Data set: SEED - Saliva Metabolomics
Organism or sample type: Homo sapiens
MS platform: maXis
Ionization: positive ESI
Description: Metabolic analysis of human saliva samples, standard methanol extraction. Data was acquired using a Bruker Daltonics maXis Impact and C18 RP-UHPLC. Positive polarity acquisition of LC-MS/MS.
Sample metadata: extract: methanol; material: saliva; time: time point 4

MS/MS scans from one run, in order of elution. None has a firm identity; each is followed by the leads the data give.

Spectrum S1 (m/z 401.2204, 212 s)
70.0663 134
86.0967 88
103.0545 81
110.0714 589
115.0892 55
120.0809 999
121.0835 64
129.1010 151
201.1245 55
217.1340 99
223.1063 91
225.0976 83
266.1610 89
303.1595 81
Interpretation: By mass alone: 86.0967 C5H12N+, 70.0663 C4H8N+. No confident formula. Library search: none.

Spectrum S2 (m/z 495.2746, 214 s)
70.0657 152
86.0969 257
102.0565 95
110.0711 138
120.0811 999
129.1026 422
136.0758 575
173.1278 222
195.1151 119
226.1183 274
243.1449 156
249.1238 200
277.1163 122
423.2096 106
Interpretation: By mass alone: 102.0565 C4H8NO2+, 86.0969 C5H12N+, 70.0657 C4H8N+. No confident formula. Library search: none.

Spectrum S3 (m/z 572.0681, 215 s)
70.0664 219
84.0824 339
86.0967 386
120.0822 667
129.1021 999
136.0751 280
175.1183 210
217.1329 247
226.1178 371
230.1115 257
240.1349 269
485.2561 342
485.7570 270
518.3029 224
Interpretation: By mass alone: 120.0822 C8H10N+, 86.0967 C5H12N+, 84.0824 C5H10N+, 70.0664 C4H8N+. No confident formula. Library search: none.
